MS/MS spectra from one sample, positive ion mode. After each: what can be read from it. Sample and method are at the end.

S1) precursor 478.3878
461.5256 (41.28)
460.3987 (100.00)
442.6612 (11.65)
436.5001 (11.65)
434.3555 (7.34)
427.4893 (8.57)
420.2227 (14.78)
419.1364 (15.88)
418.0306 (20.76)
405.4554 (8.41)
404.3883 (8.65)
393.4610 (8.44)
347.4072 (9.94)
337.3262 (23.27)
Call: Best ion formula, uncertain: C29H52NO4+. Much of the strong signal is not assigned to this ion. Retention 64.8 min.

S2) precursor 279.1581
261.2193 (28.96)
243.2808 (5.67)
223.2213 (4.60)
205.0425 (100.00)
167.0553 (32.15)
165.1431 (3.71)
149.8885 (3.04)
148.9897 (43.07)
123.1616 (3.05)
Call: Ion formula C16H23O4+; adduct and structure open. This scan alone may not settle the call. Much of the strong signal is not assigned to this ion. Retention 64.9 min.

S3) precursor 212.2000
212.2006 (100.00) = C13H26NO+ precursor
195.0916 (0.65)
194.1535 (0.75)
155.1429 (0.53)
153.1386 (1.65)
152.1432 (1.48) = C10H18N+ loss of C3H8O
141.1272 (2.21) = C9H17O+ loss of C4H9N
140.1430 (0.87) = C9H18N+ loss of C4H8O
128.1067 (0.58) = C7H14NO+ loss of C6H12
126.1274 (0.83) = C8H16N+ loss of C5H10O
123.1169 (1.41) = C9H15+ loss of C4H11NO
119.0602 (1.85)
100.1117 (3.15) = C6H14N+ loss of C7H12O
94.0649 (1.08) = C6H8N+ loss of C7H18O
Call: C13H26NO+; most likely C13H25NO as [M+H]+. No structure assigned. Retention 64.9 min.

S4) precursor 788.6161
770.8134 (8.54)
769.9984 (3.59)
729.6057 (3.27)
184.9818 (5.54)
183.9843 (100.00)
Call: Best ion formula, uncertain: C44H87NO8P+. Much of the strong signal is not assigned to this ion. Retention 65.0 min.

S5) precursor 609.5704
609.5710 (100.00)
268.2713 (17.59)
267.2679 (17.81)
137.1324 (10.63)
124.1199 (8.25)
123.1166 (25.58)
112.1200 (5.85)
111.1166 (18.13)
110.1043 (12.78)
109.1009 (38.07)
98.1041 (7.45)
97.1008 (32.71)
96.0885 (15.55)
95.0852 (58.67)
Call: Fragments with one fitting formula: 137.1324 C10H17+, 123.1166 C9H15+, 111.1166 C8H15+, 109.1009 C8H13+, 97.1008 C7H13+, 95.0852 C7H11+. Ranked ion formulas (unconfirmed): C41H73N2O+ (63% of fragment height). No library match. Retention 65.2 min.

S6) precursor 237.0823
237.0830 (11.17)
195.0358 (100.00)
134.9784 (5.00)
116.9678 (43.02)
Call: Likely calcium adduct ion: CaC8H21O3S+. Retention 65.3 min.

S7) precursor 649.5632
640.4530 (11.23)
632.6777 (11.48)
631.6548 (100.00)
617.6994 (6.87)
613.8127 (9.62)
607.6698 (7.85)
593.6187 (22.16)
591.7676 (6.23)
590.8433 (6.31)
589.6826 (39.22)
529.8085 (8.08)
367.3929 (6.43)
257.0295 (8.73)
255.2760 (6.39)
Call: Reads as inorganic or metal-containing ion. Retention 65.3 min.

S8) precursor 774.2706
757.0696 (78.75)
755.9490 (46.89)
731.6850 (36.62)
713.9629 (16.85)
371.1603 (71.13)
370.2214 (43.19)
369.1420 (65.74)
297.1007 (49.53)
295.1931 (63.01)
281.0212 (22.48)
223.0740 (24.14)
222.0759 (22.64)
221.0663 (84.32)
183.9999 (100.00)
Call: Reads as siloxane background ion. This scan alone may not settle the call. Retention 65.4 min.

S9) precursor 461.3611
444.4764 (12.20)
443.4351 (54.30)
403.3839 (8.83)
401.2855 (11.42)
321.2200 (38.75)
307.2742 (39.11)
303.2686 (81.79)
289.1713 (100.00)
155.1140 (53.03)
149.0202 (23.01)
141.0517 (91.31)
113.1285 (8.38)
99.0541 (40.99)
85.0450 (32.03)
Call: Best ion formula, uncertain: C29H49O4+. This scan alone may not settle the call. Much of the strong signal is not assigned to this ion. Retention 65.4 min.

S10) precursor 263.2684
245.2263 (4.69)
222.9764 (27.56)
220.9748 (12.76)
132.1381 (100.00) = C7H18NO+ loss of C7H17NO
Call: Best ion formula, uncertain: C14H35N2O2+. Retention 65.6 min.

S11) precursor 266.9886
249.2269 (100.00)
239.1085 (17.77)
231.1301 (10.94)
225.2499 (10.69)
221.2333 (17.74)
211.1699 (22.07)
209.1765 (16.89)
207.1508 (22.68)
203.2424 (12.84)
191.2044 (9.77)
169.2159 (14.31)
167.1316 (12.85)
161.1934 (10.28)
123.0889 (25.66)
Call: Reads as inorganic or metal-containing ion. This scan alone may not settle the call. Retention 65.7 min.

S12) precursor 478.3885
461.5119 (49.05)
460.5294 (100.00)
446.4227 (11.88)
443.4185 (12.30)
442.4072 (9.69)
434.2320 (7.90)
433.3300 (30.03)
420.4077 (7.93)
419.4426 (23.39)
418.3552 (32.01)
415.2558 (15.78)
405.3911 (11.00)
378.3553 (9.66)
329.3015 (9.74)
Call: Best ion formula, uncertain: C29H52NO4+. This scan alone may not settle the call. Much of the strong signal is not assigned to this ion. Retention 65.9 min.

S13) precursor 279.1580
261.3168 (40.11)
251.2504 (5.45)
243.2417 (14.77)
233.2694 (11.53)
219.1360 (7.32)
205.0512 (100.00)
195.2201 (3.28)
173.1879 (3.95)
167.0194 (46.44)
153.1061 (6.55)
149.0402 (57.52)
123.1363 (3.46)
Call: Ion formula C16H23O4+; adduct and structure open. This scan alone may not settle the call. Much of the strong signal is not assigned to this ion. Retention 65.9 min.

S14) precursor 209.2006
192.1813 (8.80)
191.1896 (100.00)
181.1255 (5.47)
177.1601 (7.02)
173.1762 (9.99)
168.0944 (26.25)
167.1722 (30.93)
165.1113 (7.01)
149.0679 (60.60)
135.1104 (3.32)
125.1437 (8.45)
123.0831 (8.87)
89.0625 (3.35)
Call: Losses from the precursor: H2O to 191.1896. No formula scored well. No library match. Retention 66.0 min.

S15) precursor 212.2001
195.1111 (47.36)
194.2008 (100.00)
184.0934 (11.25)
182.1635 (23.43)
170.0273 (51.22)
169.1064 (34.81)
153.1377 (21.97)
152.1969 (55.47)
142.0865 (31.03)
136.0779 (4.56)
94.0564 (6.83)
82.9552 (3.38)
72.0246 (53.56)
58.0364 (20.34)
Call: Best ion formula, uncertain: C13H26NO+. Much of the strong signal is not assigned to this ion. Retention 66.0 min.

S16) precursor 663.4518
607.3901 (20.19) = C38H56O4P+ loss of C4H8
551.3275 (69.34) = C34H48O4P+ loss of C8H16
495.2650 (100.00) = C30H40O4P+ loss of C12H24
439.2025 (12.70) = C26H32O4P+
Call: [M+H]+ of C42H63O4P, probably Tris(2,4-di-tert-butylphenyl)phosphate, CC(C)(C)c1ccc(OP(=O)(Oc2ccc(C(C)(C)C)cc2C(C)(C)C)Oc2ccc(C(C)(C)C)cc2C(C)(C)C)c(C(C)(C)C)c1. Class: Organic phosphoric acids and derivatives. Retention 66.1 min.
Possible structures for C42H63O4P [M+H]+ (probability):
- Tris(2,4-di-tert-butylphenyl)phosphate, CC(C)(C)c1ccc(OP(=O)(Oc2ccc(C(C)(C)C)cc2C(C)(C)C)Oc2ccc(C(C)(C)C)cc2C(C)(C)C)c(C(C)(C)C)c1: 0.80
- tris(3,5-ditert-butylphenyl) phosphate, CC(C)(C)c1cc(OP(=O)(Oc2cc(C(C)(C)C)cc(C(C)(C)C)c2)Oc2cc(C(C)(C)C)cc(C(C)(C)C)c2)cc(C(C)(C)C)c1: 0.04
- none of these: 0.16

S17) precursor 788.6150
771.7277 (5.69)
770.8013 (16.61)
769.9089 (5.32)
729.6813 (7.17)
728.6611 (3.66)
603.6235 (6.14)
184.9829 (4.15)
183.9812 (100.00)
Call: Best ion formula, uncertain: C44H87NO8P+. Retention 66.1 min.

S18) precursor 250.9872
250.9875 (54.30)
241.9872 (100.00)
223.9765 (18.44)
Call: Reads as inorganic or metal-containing ion. Retention 66.1 min.

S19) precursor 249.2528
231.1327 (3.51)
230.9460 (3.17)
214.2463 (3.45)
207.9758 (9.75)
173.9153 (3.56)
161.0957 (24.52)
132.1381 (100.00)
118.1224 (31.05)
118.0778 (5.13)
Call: Fragments with one fitting formula: 132.1381 C7H18NO+, 118.1224 C6H16NO+. No formula scored well. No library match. Retention 66.3 min.

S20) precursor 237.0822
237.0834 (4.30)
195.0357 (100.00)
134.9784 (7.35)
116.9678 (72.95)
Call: Likely calcium adduct ion: CaC8H21O3S+. Retention 66.4 min.

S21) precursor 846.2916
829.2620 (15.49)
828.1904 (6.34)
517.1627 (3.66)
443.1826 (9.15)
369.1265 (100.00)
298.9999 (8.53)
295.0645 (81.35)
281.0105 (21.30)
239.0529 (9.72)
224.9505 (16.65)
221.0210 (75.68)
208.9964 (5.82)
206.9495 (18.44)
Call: Reads as siloxane background ion. This scan alone may not settle the call. Retention 66.4 min.

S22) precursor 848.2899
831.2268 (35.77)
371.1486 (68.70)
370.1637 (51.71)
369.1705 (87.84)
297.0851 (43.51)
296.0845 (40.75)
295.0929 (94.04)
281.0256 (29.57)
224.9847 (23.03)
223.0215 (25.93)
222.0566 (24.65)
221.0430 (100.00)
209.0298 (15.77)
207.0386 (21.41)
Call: Reads as siloxane background ion. This scan alone may not settle the call. Retention 66.5 min.

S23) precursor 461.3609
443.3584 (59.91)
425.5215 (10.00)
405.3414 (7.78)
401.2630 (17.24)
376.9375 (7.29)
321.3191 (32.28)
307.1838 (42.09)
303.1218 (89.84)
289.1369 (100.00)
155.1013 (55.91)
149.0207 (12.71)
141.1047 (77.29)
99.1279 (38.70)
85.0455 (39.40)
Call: Best ion formula, uncertain: C29H49O4+. This scan alone may not settle the call. Much of the strong signal is not assigned to this ion. Retention 66.6 min.

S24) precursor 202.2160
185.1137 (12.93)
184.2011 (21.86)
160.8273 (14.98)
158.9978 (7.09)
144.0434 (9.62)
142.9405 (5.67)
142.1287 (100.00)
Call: Best ion formula, uncertain: C12H28NO+. Much of the strong signal is not assigned to this ion. Retention 66.7 min.

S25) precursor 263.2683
222.9766 (28.78)
220.9747 (13.49)
132.1382 (100.00) = C7H18NO+ loss of C7H17NO
Call: Best ion formula, uncertain: C14H35N2O2+. Retention 66.7 min.

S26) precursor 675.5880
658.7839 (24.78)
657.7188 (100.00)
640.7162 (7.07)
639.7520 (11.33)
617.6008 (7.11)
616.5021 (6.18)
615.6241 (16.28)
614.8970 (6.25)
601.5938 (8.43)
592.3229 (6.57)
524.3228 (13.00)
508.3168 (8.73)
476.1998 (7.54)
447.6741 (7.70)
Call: Reads as inorganic or metal-containing ion. Retention 66.7 min.

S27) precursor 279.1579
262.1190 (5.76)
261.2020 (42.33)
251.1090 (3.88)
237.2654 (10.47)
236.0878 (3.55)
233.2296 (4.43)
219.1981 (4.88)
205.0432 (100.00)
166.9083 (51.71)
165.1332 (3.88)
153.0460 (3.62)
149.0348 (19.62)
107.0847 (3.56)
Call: Ion formula C16H23O4+; adduct and structure open. This scan alone may not settle the call. Much of the strong signal is not assigned to this ion. Retention 67.0 min.

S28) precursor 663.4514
607.3900 (20.68) = C38H56O4P+ loss of C4H8
551.3273 (70.75) = C34H48O4P+ loss of C8H16
495.2649 (100.00) = C30H40O4P+ loss of C12H24
439.2025 (12.35) = C26H32O4P+
Call: [M+H]+ of C42H63O4P, probably Tris(2,4-di-tert-butylphenyl)phosphate, CC(C)(C)c1ccc(OP(=O)(Oc2ccc(C(C)(C)C)cc2C(C)(C)C)Oc2ccc(C(C)(C)C)cc2C(C)(C)C)c(C(C)(C)C)c1. Class: Organic phosphoric acids and derivatives. Retention 67.1 min.
Possible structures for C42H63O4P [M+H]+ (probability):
- Tris(2,4-di-tert-butylphenyl)phosphate, CC(C)(C)c1ccc(OP(=O)(Oc2ccc(C(C)(C)C)cc2C(C)(C)C)Oc2ccc(C(C)(C)C)cc2C(C)(C)C)c(C(C)(C)C)c1: 0.80
- tris(3,5-ditert-butylphenyl) phosphate, CC(C)(C)c1cc(OP(=O)(Oc2cc(C(C)(C)C)cc(C(C)(C)C)c2)Oc2cc(C(C)(C)C)cc(C(C)(C)C)c2)cc(C(C)(C)C)c1: 0.04
- none of these: 0.16

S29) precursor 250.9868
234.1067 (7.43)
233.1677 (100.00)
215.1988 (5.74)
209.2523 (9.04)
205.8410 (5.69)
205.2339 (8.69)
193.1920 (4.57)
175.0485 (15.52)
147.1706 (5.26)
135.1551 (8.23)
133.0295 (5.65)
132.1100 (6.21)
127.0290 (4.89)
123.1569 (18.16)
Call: Reads as inorganic or metal-containing ion. This scan alone may not settle the call. Retention 67.3 min.

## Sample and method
Species: Papio anubis
MS platform: LTQ Orbitrap Velos (Thermo Scientific)
Study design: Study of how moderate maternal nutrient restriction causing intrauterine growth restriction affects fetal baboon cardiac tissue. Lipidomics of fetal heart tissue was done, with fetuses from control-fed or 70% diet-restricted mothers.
Run details: material: fetal cardiac tissue
Project: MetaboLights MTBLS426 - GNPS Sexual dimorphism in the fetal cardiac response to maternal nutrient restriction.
Tags: Papio anubis
